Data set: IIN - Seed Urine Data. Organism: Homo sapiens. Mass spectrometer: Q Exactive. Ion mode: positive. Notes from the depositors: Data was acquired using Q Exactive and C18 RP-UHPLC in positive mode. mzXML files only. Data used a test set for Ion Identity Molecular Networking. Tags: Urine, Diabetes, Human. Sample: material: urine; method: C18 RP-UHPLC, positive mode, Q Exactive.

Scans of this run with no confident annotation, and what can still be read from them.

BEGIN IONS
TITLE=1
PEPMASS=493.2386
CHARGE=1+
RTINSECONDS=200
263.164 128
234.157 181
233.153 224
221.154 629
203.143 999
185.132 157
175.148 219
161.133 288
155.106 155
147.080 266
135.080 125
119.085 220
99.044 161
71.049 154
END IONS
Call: Candidate ion formulas, none certain: C21H37N2O11+, score 0.52. If C21H37N2O11+: assigned ions: 263.164 C16H23O3+, 233.153 C15H21O2+, 221.154 C14H21O2+, 203.143 C14H19O+, 185.132 C14H17+, 175.148 C13H19+, 161.133 C12H17+, 155.106 C9H15O2+, 147.080 C10H11O+, 135.080 C9H11O+, 119.085 C9H11+, 99.044 C5H7O2+, 71.049 C4H7O+.

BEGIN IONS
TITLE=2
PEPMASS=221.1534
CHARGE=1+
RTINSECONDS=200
221.154 296 C14H21O2+ (precursor)
203.143 224 C14H19O+ (H2O lost)
193.158 181 C13H21O+ (CO lost)
175.148 134 C13H19+ (CH2O2 lost)
161.132 477 C12H17+ (C2H4O2 lost)
161.096 120 C11H13O+ (C3H8O lost)
149.023 999
147.081 138 C10H11O+ (C4H10O lost)
133.101 207 C10H13+ (C4H8O2 lost)
119.085 392 C9H11+
107.086 153 C8H11+
105.070 301 C8H9+
93.070 164 C7H9+
91.054 169 C7H7+
END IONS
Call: Ion formula C14H21O2+; adduct and structure open.

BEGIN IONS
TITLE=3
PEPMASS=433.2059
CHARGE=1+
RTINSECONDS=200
257.174 90 C14H25O4+
239.164 342 C14H23O3+
222.157 80
221.154 999 C14H21O2+
203.143 102 C14H19O+
193.159 602 C13H21O+
175.148 53 C13H19+
161.132 99 C12H17+
125.060 45 C7H9O2+
119.085 47 C9H11+
113.059 74 C6H9O2+
109.101 43 C8H13+
97.065 63 C6H9O+
85.028 60 C4H5O2+
END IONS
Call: C20H33O10+; most likely C20H32O10 as [M+H]+. No structure assigned.

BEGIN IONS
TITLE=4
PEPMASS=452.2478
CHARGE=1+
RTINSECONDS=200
241.180 334 C14H25O3+
224.173 73
223.169 999 C14H23O2+
205.159 232 C14H21O+
187.148 91 C14H19+
177.164 67 C13H21+
139.075 76 C8H11O2+
135.117 74 C10H15+
125.096 68 C8H13O+
109.101 83 C8H13+
107.086 79 C8H11+
95.085 107 C7H11+
71.049 94 C4H7O+
61.040 158
END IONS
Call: C20H38NO10+; most likely C20H34O10 as [M+NH4]+. No structure assigned.

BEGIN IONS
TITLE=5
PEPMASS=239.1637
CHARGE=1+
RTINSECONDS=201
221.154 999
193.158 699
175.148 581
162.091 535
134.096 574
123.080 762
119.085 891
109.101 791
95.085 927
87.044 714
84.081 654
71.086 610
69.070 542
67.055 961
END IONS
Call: Precursor loses H2O to 221.154, CH2O2 to 193.158, CH2O2 + H2O to 175.148. By mass alone: 123.080 C8H11O+, 119.085 C9H11+, 109.101 C8H13+, 95.085 C7H11+, 87.044 C4H7O2+, 71.086 C5H11+, 69.070 C5H9+, 67.055 C5H7+.

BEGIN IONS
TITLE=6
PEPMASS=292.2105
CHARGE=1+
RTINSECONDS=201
239.164 172 C14H23O3+ (2 H2O + NH3 lost)
221.154 307 C14H21O2+ (H9NO3 lost)
197.081 191
175.148 134 C13H19+
123.080 145 C8H11O+
117.055 418 C5H9O3+
115.039 196 C5H7O3+
109.101 104 C8H13+
99.044 999 C5H7O2+
95.085 133 C7H11+
87.044 222 C4H7O2+
71.049 338 C4H7O+
69.070 124 C5H9+
67.055 105 C5H7+
END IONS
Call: Tentatively the lipid FA 14:1;O3 (C14H26O5, [M+NH4]+).

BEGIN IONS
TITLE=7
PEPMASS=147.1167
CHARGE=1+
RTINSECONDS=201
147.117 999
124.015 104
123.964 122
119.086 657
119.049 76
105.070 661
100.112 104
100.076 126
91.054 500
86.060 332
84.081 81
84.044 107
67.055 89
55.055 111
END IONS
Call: Precursor loses C2H4 to 119.086, C3H6 to 105.070, C4H8 to 91.054. By mass alone: 119.086 C9H11+, 105.070 C8H9+, 91.054 C7H7+, 67.055 C5H7+, 55.055 C4H7+. Possible markers: 91.054 (benzyl or tropylium).

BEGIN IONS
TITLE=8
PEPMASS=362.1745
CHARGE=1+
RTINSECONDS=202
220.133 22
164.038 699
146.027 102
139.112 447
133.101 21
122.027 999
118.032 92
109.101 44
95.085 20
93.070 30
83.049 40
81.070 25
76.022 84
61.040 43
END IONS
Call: By mass alone: 139.112 C9H15O+. Candidate ion formulas, none certain: C15H28N3O5S+, score 0.24.

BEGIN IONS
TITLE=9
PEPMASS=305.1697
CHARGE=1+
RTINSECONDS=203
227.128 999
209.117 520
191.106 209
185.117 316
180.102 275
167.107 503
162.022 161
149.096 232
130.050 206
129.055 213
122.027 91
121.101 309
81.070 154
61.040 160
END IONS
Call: By mass alone: 149.096 C10H13O+, 130.050 C5H8NO3+, 129.055 C6H9O3+, 121.101 C9H13+, 81.070 C6H9+. Candidate ion formulas, none certain: C13H25N2O6+, score 0.33.

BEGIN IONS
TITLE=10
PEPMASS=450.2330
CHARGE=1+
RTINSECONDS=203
239.164 219 C14H23O3+
221.154 826 C14H21O2+
203.143 999 C14H19O+
185.132 156 C14H17+
175.148 381 C13H19+
165.091 123 C10H13O2+
161.132 289 C12H17+
147.080 216 C10H11O+
135.080 176 C9H11O+
133.101 159 C10H13+
119.085 290 C9H11+
105.070 126 C8H9+
99.044 113 C5H7O2+
95.085 126 C7H11+
END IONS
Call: Tentative composition C20H36NO10+.

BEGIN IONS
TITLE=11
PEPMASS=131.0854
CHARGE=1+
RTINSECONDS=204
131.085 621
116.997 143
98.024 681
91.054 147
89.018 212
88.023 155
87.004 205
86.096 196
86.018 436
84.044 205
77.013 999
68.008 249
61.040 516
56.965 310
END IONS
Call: By mass alone: 91.054 C7H7+.

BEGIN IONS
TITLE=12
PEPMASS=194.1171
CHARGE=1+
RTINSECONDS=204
194.117 536 C11H16NO2+ (precursor)
163.075 458 C10H11O2+ (CH5N lost)
154.062 999
148.112 148 C10H14N+ (CH2O2 lost)
138.055 179 C7H8NO2+ (C4H8 lost)
135.117 114 C10H15+ (CHNO2 lost)
135.080 267 C9H11O+ (C2H5NO lost)
135.044 192 C8H7O2+ (C3H9N lost)
133.101 186 C10H13+ (CH3NO2 lost)
107.049 271 C7H7O+ (C4H9NO lost)
105.070 141 C8H9+ (C3H7NO2 lost)
103.054 159 C8H7+ (C3H9NO2 lost)
93.070 100 C7H9+
91.054 84 C7H7+
END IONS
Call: Ion formula C11H16NO2+; adduct and structure open.

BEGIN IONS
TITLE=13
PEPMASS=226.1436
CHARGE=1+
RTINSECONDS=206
226.144 999 C12H20NO3+ (precursor)
153.055 59 C8H9O3+ (C4H11N lost)
142.086 433 C7H12NO2+ (C5H8O lost)
135.044 581
109.065 81 C7H9O+
107.049 206 C7H7O+
95.049 56 C6H7O+
86.024 173 C3H4NO2+
85.029 61 C4H5O2+
81.070 85 C6H9+
79.054 127 C6H7+
74.097 44 C4H12N+
72.081 64 C4H10N+
57.070 83 C4H9+
END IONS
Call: Ion formula C12H20NO3+; adduct and structure open.

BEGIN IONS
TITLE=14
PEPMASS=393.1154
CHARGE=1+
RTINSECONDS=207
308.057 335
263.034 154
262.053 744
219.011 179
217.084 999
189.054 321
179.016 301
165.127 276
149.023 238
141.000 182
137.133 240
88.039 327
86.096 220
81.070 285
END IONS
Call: Precursor loses C6H8O6 to 217.084. By mass alone: 165.127 C11H17O+, 137.133 C10H17+, 88.039 C3H6NO2+, 86.096 C5H12N+, 81.070 C6H9+. Possible markers: 86.096 (leucine or isoleucine immonium).

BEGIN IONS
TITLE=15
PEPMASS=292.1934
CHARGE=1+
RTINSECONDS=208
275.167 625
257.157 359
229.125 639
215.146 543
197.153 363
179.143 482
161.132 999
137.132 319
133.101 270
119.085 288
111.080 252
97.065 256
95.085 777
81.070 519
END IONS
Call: Precursor loses NH3 to 275.167, H2O + NH3 to 257.157. Candidate ion formulas, none certain: C14H30NO3S+, score 0.85. The first would be C14H29NO3S as [M+H]+. If C14H30NO3S+: main product ions: 275.167 C14H27O3S+, 257.157 C14H25O2S+, 229.125 C12H21O2S+, 215.146 C12H23OS+, 197.153 C12H21O2+, 179.143 C12H19O+, 161.132 C12H17+, 137.132 C10H17+, 133.101 C10H13+, 119.085 C9H11+, 111.080 C7H11O+, 97.065 C6H9O+, 95.085 C7H11+, 81.070 C6H9+.

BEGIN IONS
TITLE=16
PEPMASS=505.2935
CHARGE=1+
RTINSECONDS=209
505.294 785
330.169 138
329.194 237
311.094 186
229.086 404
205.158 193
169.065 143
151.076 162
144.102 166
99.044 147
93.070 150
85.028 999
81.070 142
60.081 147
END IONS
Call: By mass alone: 151.076 C9H11O2+, 144.102 C7H14NO2+, 99.044 C5H7O2+, 93.070 C7H9+, 85.028 C4H5O2+, 81.070 C6H9+, 60.081 C3H10N+. Possible markers: 85.028 (the acylcarnitine marker).

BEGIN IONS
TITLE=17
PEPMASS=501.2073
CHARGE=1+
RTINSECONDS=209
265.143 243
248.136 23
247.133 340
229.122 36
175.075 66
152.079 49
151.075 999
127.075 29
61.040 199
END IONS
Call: Candidate ion formulas, none certain: C22H33N2O11+, score 0.63. If C22H33N2O11+: fragment formulas: 265.143 C15H21O4+, 247.133 C15H19O3+, 175.075 C11H11O2+, 151.075 C9H11O2+.

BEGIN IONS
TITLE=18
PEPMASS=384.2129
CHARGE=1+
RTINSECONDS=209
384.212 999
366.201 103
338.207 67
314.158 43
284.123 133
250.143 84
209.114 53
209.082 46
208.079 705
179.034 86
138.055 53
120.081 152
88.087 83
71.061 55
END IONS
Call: Precursor loses H2O to 366.201. By mass alone: 138.055 C7H8NO2+, 120.081 C8H10N+, 88.087 C3H10N3+, 71.061 C3H7N2+. Possible markers: 120.081 (phenylalanine immonium).

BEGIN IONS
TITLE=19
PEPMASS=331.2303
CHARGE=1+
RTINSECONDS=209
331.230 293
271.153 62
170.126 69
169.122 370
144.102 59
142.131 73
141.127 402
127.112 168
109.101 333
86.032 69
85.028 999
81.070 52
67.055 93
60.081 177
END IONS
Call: Tentatively the lipid CAR 10:1;O (C17H31NO5, [M+H]+). The selected precursor is its M+1 isotope peak.

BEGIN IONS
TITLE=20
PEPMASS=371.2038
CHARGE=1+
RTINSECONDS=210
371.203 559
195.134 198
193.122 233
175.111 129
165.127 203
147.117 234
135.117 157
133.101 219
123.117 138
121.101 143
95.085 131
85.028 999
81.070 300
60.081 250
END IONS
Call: By mass alone: 165.127 C11H17O+, 147.117 C11H15+, 135.117 C10H15+, 133.101 C10H13+, 123.117 C9H15+, 121.101 C9H13+, 95.085 C7H11+, 85.028 C4H5O2+, 81.070 C6H9+, 60.081 C3H10N+. Possible markers: 85.028 (the acylcarnitine marker).

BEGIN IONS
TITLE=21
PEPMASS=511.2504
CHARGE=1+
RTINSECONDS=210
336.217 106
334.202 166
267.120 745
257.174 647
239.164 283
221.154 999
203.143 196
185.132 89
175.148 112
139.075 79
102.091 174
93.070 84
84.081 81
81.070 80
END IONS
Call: By mass alone: 102.091 C5H12NO+, 93.070 C7H9+, 84.081 C5H10N+, 81.070 C6H9+. Candidate ion formulas, none certain: C21H39N2O12+, score 0.27.

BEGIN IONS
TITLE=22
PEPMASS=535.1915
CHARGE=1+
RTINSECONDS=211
300.131 66
299.127 887
282.120 45
281.117 596
263.106 310
245.096 68
235.112 39
159.080 37
149.060 126 C9H9O2+
145.065 57 C10H9O+
134.068 36
133.065 999 C9H9O+
107.049 471 C7H7O+
61.040 51
END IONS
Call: Tentatively N-phenylacetyl-methionine, CSCCC(NC(=O)Cc1ccccc1)C(=O)O (C13H17NO3S, [2M+H]+). Another ion of the same compound would help confirm this.

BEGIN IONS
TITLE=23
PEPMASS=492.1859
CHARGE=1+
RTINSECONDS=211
300.130 68
299.127 840 C18H19O4+
282.120 51
281.117 588 C18H17O3+
263.106 307 C18H15O2+
245.096 66 C18H13O+
201.164 50 C15H21+
161.132 64 C12H17+
149.060 122 C9H9O2+
145.065 65 C10H9O+
134.068 43
133.065 999 C9H9O+
107.049 498 C7H7O+
61.040 62
END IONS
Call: [M+NH4]+ of C24H26O10; a weak lead is Enterolactone 3''-glucuronide, O=C1OCC(Cc2cccc(OC3OC(C(=O)O)C(O)C(O)C3O)c2)C1Cc1cccc(O)c1 or something close to it. Likely class: Lignan glycosides.
Structure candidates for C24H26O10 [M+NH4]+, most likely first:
- Enterolactone 3''-glucuronide, O=C1OCC(Cc2cccc(OC3OC(C(=O)O)C(O)C(O)C3O)c2)C1Cc1cccc(O)c1: 0.26
- Enterolactone 3'-glucuronide, O=C1OCC(Cc2cccc(O)c2)C1Cc1cccc(OC2OC(C(=O)O)C(O)C(O)C2O)c1: 0.24
- not listed: 0.50

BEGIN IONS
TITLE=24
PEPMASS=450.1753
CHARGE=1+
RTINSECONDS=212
450.175 326 C22H28NO9+ (precursor)
274.143 999 C16H20NO3+
239.164 330 C14H23O3+
239.041 329 C10H9NO6+•
221.154 754 C14H21O2+
203.143 422 C14H19O+
189.055 556 C11H9O3+
165.091 233 C10H13O2+
161.133 282 C12H17+
135.117 326 C10H15+
119.086 277 C9H11+
95.085 226 C7H11+
81.070 264 C6H9+
61.040 328
END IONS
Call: C22H28NO9+; most likely C22H27NO9 as [M+H]+. No structure assigned. This scan alone may not settle the call.
Structure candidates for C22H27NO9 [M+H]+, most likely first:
- O=C(O)C1OC(Oc2cc(C=CC=CC(=O)N3CCCCC3)ccc2O)C(O)C(O)C1O: 0.17
- O=C(O)C1OC(Oc2ccc(C=CC=CC(=O)N3CCCCC3)cc2O)C(O)C(O)C1O (in silico): 0.06
- not listed: 0.77

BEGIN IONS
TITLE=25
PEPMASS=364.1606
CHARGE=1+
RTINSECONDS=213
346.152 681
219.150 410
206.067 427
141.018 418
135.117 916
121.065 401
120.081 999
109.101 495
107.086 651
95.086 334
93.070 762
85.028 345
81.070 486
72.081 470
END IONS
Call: By mass alone: 135.117 C10H15+, 121.065 C8H9O+, 120.081 C8H10N+, 109.101 C8H13+, 107.086 C8H11+, 95.086 C7H11+, 93.070 C7H9+, 85.028 C4H5O2+, 81.070 C6H9+, 72.081 C4H10N+. Possible markers: 120.081 (phenylalanine immonium). Candidate ion formulas, none certain: C16H30NO4S2+, score 0.23.

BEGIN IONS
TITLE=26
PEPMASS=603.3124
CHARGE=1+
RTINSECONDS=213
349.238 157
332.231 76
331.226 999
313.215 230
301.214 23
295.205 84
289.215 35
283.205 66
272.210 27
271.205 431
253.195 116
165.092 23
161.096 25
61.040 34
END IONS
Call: Candidate ion formulas, none certain: C31H48NaO10+, score 0.14; C28H47N2O12+, score 0.10.

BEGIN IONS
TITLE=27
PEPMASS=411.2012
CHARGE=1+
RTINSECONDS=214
235.168 907 C15H23O2+
235.131 942
217.159 567 C15H21O+
189.164 560 C14H21+
153.127 402 C10H17O+
147.117 999 C11H15+
145.101 391 C11H13+
141.018 298 C6H5O4+
135.117 482 C10H15+
125.096 510 C8H13O+
119.085 356 C9H11+
109.101 933 C8H13+
107.086 572 C8H11+
95.085 293 C7H11+
END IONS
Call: Tentative composition C21H31O8+.

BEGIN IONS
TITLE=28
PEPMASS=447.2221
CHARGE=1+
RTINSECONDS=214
253.180 241 C15H25O3+
253.143 240 C14H21O4+
235.169 312 C15H23O2+
235.133 250 C14H19O3+
217.159 244 C15H21O+
189.164 214 C14H21+
153.127 201 C10H17O+
147.117 449 C11H15+
145.101 158 C11H13+
137.060 999 C8H9O2+
125.096 222 C8H13O+
111.080 216 C7H11O+
109.101 260 C8H13+
107.086 268 C8H11+
END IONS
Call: C21H35O10+; most likely C21H34O10 as [M+H]+. No structure assigned.

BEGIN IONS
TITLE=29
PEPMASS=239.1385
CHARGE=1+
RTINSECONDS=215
239.139 248 C12H19N2O3+ (precursor)
221.151 232
196.133 999 C11H18NO2+ (HNCO lost)
175.148 193
150.128 506 C10H16N+ (C2H3NO3 lost)
133.101 190 C10H13+
119.085 298 C9H11+
109.101 178 C8H13+
95.085 268 C7H11+
94.065 255 C6H8N+
93.070 172 C7H9+
81.070 183 C6H9+
69.070 184 C5H9+
67.055 164 C5H7+
END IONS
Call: C12H19N2O3+; most likely C12H18N2O3 as [M+H]+. No structure assigned.
